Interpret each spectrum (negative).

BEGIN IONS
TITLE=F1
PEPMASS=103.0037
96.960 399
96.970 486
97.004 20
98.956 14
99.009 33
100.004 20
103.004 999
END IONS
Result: Ion formula probably C3H3O4-. Possibly formed in the source.

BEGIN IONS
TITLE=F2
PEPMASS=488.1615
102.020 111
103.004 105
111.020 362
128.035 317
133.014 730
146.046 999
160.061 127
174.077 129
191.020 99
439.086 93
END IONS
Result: Low-mass fragments fit 174.077 C7H12NO4-, 160.061 C6H10NO4-, 146.046 C5H8NO4-, 128.035 C5H6NO3-, 111.020 C4H3N2O2-, 103.004 C3H3O4-, 102.020 C3H4NO3-. Formula: undetermined. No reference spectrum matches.

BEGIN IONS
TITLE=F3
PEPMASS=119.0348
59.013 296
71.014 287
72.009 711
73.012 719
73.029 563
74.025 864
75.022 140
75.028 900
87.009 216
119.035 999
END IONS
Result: Ion formula C4H7O4-; adduct and structure open. Much of the strong signal is not assigned to this ion.

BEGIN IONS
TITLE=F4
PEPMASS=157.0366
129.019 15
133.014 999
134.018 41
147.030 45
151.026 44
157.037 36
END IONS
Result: Ion formula C4H5N4O3-; adduct and structure open. A better scan would help confirm this. Much of the strong signal is not assigned to this ion.

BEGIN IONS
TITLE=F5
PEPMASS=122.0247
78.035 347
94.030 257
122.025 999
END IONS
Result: Likely formula C6H5NO2 ([M-H]-, ion C6H4NO2-).
Peaks: 78.035 C5H4N- (CO2 lost) | 94.030 C5H4NO- (CO lost) | 122.025 C6H4NO2- precursor
Candidates for C6H5NO2 [M-H]-, with the chance of each: Isonicotinic acid, O=C(O)c1ccncc1, p=0.30 | nicotinic acid, O=C(O)c1cccnc1, p=0.16 | Picolinic acid, O=C(O)c1ccccn1, p=0.13 | 1,4-dihydrofuro[3,4-b]pyrrol-6-one, O=C1OCc2cc[nH]c21, p=0.04 | 2-hydroxy-4-iminocyclohexa-2,5-dien-1-one, N=C1C=CC(=O)C(O)=C1, p=0.04 | something else, p=0.33

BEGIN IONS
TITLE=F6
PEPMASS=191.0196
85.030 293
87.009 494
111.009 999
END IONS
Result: Tentatively Citric acid, O=C(O)CC(O)(CC(=O)O)C(=O)O or a related isomer (C6H8O7, [M-H]-).
Peaks: 85.030 C4H5O2- | 87.009 C3H3O3- | 111.009 C5H3O3- (CH4O4 lost)
Candidates for C6H8O7 [M-H]-, with the chance of each: Citric acid, O=C(O)CC(O)(CC(=O)O)C(=O)O, p=0.41 | Glucaro-1,4-lactone, O=C1OC(C(O)C(=O)O)C(O)C1O, p=0.12 | something else, p=0.47

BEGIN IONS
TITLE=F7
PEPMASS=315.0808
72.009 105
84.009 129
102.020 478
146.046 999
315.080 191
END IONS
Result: Ion formula probably C16H15N2O3S-. Much of the strong signal is not assigned to this ion.

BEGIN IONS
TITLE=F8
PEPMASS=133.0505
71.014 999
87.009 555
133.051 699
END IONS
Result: Ion formula C5H9O4-; adduct and structure open.
Peaks: 71.014 C3H3O2- (C2H6O2 lost) | 87.009 C3H3O3- (C2H6O lost) | 133.051 C5H9O4- precursor
